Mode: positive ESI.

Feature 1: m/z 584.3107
584.3099 / 100.0 = C28H52KNO7P+ (precursor); 497.3473 / 18.7; 525.2369 / 10.6 = C25H43KO7P+ (C3H9N lost); 496.3422 / 3.9; 184.0751 / 3.8 = C12H10NO+; 524.3276 / 3.4
421.2279 / 3.2 = C22H39KO3P+ (C6H13NO4 lost); 104.1059 / 2.9; 479.3267 / 2.5 = C28H48O4P+ (H4KNO3 lost); 525.2609 / 2.1 = C25H45KNO6P+•; 582.4556 / 1.7; 496.3599 / 1.5
185.0726 / 1.1; 502.3453 / 1.0; 549.4489 / 0.8; 459.2591 / 0.8
Annotation?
Ion formula probably C28H52KNO7P+. Class: Glycerophospholipids. Another ion of the same compound would help confirm this. Confidence 0.90. Eluted at 1.5 min.

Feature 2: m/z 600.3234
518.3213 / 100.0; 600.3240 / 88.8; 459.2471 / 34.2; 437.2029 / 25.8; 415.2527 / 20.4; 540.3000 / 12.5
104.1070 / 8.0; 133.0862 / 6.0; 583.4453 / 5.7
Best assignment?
Neutral losses: C2H4O2 to 540.3000. By mass alone: 133.0862 C6H13O3+, 104.1070 C5H14NO+. Eluted at 1.7 min.

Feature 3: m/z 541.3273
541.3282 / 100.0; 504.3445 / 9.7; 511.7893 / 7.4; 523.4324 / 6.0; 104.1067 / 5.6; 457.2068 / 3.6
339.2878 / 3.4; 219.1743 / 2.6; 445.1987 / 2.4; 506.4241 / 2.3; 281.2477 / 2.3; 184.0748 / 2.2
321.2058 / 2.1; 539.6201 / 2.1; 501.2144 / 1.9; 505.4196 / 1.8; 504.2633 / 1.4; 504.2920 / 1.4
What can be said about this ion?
By mass alone: 104.1067 C5H14NO+. Eluted at 1.8 min.

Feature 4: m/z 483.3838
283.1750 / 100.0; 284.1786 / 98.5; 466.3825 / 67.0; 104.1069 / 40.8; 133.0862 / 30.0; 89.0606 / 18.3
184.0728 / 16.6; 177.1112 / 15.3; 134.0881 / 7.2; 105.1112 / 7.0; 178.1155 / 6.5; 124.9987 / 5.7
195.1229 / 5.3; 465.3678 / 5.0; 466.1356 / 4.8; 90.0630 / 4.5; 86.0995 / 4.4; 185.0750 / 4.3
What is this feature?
By mass alone: 133.0862 C6H13O3+, 104.1069 C5H14NO+, 89.0606 C4H9O2+. Eluted at 2.0 min.

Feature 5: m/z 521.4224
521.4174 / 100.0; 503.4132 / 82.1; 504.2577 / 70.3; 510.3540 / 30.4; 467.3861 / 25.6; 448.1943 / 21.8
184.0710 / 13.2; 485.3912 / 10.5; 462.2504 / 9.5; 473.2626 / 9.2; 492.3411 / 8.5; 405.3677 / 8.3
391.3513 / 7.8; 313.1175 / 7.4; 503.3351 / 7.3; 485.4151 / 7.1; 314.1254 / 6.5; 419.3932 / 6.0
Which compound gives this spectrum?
Ion formula probably C32H57O5+. Eluted at 2.0 min.

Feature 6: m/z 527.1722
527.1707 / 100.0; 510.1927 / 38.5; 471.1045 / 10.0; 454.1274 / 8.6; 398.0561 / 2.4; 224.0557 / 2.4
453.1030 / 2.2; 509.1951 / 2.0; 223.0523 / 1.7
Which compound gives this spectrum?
Ion formula probably C23H38KO7P2+. Another ion of the same compound would help confirm this. Eluted at 2.1 min.

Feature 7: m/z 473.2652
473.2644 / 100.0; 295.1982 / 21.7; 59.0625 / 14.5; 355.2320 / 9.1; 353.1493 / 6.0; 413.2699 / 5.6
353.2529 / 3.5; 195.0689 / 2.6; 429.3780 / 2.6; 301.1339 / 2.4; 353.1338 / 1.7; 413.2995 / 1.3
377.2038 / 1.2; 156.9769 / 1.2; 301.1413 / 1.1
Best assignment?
Ion formula probably C22H43NaO7P+. Another ion of the same compound would help confirm this. Eluted at 2.2 min.

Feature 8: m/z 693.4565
693.4564 / 100.0 = C34H70KO11+ (precursor); 633.4330 / 36.0 = C32H66KO9+ (C2H4O2 lost); 573.4177 / 26.4; 377.1975 / 4.6; 651.4304 / 2.0
What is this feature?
Ion formula probably C34H70KO11+. Another ion of the same compound would help confirm this. Confidence 0.71. Eluted at 2.2 min.

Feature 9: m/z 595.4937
577.4836 / 100.0 = C36H65O5+ (H2O lost); 595.4929 / 86.7 = C36H67O6+ (precursor); 559.4709 / 53.7 = C36H63O4+ (2 H2O lost); 405.3751 / 12.8 = C27H49O2+ (C9H18O4 lost); 560.4728 / 12.8; 435.3503 / 12.8
391.3616 / 10.5; 541.4590 / 6.9 = C36H61O3+ (3 H2O lost); 429.3810 / 5.8; 279.2304 / 5.7 = C18H31O2+; 317.1165 / 5.6; 578.4863 / 5.2
463.3826 / 4.4; 475.3124 / 4.3; 535.2952 / 4.2
What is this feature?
Ion formula probably C36H67O6+. This spectrum alone may not be enough to confirm it. Confidence 0.56. Eluted at 2.3 min.
Chance of each structure for C36H66O6 [M+H]+: CCCCCCC(O)CC=CCCCCCCC(C(=O)O)C(=CCC(O)CCCCCC)CCCCCCCC(=O)O 10%; CCCCCCC(O)CC=CCCCCCCC(C(=O)O)C(=CCCCCCCCCO)CCCCCCCC(=O)O 4%; other 86%

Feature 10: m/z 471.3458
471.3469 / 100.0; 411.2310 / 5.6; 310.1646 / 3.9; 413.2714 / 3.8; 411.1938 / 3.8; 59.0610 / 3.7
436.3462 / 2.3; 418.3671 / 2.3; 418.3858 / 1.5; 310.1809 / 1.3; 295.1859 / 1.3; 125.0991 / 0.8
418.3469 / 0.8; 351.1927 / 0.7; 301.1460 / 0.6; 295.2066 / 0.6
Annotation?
Ion formula C28H48NaO4+; adduct and structure open. Another ion of the same compound would help confirm this. Eluted at 2.3 min.

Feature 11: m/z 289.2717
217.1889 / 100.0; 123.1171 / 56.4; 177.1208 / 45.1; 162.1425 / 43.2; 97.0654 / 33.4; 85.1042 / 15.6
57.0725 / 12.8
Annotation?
Unknown. Eluted at 2.4 min.

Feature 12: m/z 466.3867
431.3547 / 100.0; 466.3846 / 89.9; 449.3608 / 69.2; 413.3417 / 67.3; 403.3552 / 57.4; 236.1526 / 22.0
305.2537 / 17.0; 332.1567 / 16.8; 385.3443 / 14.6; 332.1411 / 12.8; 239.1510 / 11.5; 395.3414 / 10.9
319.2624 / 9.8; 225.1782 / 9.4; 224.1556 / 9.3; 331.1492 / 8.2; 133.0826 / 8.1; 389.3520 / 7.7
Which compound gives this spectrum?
Neutral losses: NH3 to 449.3608. Tentative formulas, best first: C28H52NO4+ (score 0.63, explains 62%). If C28H52NO4+: main product ions: 449.3608 C28H49O4+, 431.3547 C28H47O3+, 413.3417 C28H45O2+, 403.3552 C27H47O2+, 385.3443 C27H45O+, 319.2624 C21H35O2+. Eluted at 2.4 min.

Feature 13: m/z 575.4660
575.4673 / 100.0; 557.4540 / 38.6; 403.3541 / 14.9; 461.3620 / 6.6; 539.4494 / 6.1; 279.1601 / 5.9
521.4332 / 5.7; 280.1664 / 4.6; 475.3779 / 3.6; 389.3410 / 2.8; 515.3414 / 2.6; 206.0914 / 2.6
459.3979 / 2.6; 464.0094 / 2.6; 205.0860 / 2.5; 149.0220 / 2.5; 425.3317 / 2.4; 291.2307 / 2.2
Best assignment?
Neutral losses: H2O to 557.4540, 3 H2O to 521.4332. Tentative formulas, best first: C34H64NaO5+ (score 0.11, explains 73%). Eluted at 2.7 min.

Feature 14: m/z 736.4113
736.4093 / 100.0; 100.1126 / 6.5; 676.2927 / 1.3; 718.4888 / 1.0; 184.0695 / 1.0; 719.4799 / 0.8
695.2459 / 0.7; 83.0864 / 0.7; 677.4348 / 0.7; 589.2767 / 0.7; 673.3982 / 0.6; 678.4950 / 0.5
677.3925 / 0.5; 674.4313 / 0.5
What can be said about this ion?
By mass alone: 100.1126 C6H14N+, 83.0864 C6H11+. Eluted at 2.7 min.

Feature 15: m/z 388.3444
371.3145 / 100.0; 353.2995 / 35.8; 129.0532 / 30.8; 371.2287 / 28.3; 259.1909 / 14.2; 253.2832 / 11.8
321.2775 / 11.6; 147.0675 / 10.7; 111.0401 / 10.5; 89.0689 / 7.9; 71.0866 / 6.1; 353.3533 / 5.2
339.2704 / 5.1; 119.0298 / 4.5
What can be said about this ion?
Ion C22H46NO4+, likely [M+NH4]+ of C22H42O4; structure open. Eluted at 3.0 min.

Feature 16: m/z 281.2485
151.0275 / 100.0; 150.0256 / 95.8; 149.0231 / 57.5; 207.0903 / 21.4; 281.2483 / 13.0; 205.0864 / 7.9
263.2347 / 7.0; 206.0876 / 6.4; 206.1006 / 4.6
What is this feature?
Ion formula probably C18H33O2+. This spectrum alone may not be enough to confirm it. Much of the strong signal is not assigned to this ion. Eluted at 3.1 min.

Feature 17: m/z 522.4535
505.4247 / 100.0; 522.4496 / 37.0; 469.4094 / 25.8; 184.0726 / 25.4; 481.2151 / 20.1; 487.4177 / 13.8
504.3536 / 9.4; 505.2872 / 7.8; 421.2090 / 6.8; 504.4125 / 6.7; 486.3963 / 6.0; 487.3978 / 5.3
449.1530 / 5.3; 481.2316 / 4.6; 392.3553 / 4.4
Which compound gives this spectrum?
Neutral losses: H2O + NH3 to 487.4177. Tentative formulas, best first: C32H60NO4+ (score 0.54, explains 33%). The first would be C32H56O4 as [M+NH4]+. If C32H60NO4+: peaks explained: 505.4247 C32H57O4+, 487.4177 C32H55O3+. Eluted at 3.2 min.

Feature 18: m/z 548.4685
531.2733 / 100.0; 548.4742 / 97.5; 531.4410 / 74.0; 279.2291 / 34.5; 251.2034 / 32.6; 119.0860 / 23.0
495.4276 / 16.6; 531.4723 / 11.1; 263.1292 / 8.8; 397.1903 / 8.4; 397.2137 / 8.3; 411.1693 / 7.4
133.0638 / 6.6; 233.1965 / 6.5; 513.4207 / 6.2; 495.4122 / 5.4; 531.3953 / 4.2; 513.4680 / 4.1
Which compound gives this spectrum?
Neutral losses: NH3 to 531.4410. By mass alone: 119.0860 C9H11+. Eluted at 3.4 min.

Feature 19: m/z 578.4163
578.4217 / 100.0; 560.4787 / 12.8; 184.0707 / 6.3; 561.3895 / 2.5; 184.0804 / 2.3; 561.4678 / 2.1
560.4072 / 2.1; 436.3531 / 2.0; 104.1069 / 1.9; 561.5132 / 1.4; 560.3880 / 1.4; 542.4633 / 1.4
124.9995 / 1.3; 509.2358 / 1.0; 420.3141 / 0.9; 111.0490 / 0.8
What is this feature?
Ion formula probably C30H61NO7P+. Eluted at 3.5 min.

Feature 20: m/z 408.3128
149.0228 / 100.0 = C8H5O3+; 391.2830 / 84.4 = C24H39O4+ (NH3 lost); 167.0328 / 16.6; 279.1592 / 12.1 = C16H23O4+ (C8H19N lost)
Identity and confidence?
Ion C24H42NO4+, likely [M+NH4]+ of C24H38O4; structure open. Class: Benzene and substituted derivatives. Confidence 0.87. Eluted at 3.5 min.
Chance of each structure for C24H38O4 [M+NH4]+: Bis(2-ethylhexyl) terephthalate, CCCCC(CC)COC(=O)c1ccc(C(=O)OCC(CC)CCCC)cc1 30%; bis(2-ethylhexyl) benzene-1,3-dicarboxylate, CCCCC(CC)COC(=O)c1cccc(C(=O)OCC(CC)CCCC)c1 9%; dioctyl benzene-1,4-dicarboxylate, CCCCCCCCOC(=O)c1ccc(C(=O)OCCCCCCCC)cc1 6%; bis(6-methylheptyl) benzene-1,3-dicarboxylate, CC(C)CCCCCOC(=O)c1cccc(C(=O)OCCCCCC(C)C)c1 4%; dioctyl benzene-1,3-dicarboxylate, CCCCCCCCOC(=O)c1cccc(C(=O)OCCCCCCCC)c1 4%; other 47%

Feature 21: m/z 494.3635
494.3602 / 100.0 = C25H53NO6P+ (precursor); 322.3465 / 13.2 = C22H44N+ (C3H9O6P lost); 340.3560 / 10.1 = C22H46NO+ (C3H7O5P lost); 476.3518 / 6.8 = C25H51NO5P+ (H2O lost); 102.1277 / 6.7 = C6H16N+; 476.2245 / 5.5
103.1306 / 3.1; 420.3193 / 2.2; 293.1920 / 2.2; 277.2177 / 2.1; 477.4103 / 1.9; 459.3801 / 1.1
167.9947 / 1.1; 149.0247 / 1.0; 477.1856 / 0.8; 309.2387 / 0.7; 435.1871 / 0.7; 59.0603 / 0.6
What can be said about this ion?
Probably LPE O-20:1, C25H52NO6P, as [M+H]+. Confidence 0.88. Eluted at 3.9 min.

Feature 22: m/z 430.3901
430.3896 / 100.0 = C25H52NO4+ (precursor); 297.2781 / 22.9 = C19H37O2+ (C6H15NO2 lost); 174.1478 / 4.7; 395.3537 / 2.7 = C25H47O3+ (H2O + NH3 lost); 395.2929 / 1.5; 156.1409 / 1.2
412.3752 / 1.0
What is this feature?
Ion formula probably C25H52NO4+. This scan alone may not settle the call. Confidence 0.86. Eluted at 4.0 min.

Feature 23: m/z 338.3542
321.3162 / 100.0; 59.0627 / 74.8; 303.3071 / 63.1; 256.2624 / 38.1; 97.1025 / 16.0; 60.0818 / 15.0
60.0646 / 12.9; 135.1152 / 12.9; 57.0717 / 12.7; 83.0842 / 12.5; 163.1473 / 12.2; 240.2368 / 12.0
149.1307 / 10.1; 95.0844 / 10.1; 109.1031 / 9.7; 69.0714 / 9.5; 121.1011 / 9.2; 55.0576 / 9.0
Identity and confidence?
By mass alone: 121.1011 C9H13+, 60.0818 C3H10N+. Eluted at 4.1 min.

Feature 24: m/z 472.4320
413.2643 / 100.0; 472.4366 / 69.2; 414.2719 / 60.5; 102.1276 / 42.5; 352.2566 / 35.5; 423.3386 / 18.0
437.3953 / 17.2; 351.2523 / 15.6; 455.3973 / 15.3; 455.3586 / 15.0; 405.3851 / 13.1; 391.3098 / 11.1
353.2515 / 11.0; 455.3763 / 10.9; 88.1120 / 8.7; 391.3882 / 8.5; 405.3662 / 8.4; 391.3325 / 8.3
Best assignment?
Neutral losses: H2O + NH3 to 437.3953. By mass alone: 102.1276 C6H16N+, 88.1120 C5H14N+. Eluted at 4.2 min.

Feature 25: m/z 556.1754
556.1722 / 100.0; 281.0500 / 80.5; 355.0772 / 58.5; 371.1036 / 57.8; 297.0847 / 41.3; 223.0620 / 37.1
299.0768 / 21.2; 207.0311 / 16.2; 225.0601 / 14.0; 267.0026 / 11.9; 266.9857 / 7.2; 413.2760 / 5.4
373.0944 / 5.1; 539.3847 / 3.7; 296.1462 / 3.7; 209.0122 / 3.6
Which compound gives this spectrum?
Reads as siloxane background ion. Confidence 0.95. Eluted at 4.3 min.

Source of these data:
Study design: Tibialis anterior muscle from wild type mice and mdx/mTR mice, a model of muscular dystrophy, was profiled by metabolomics and shotgun lipidomics. The two genotype groups (6 mice each) are compared.
Method: positive mode
Run type: pooled QC
Study: Metabolomics Workbench ST000753 - GNPS - Comparison of the metabolome and lipidome of wild type and mdx/mTR mice
Repository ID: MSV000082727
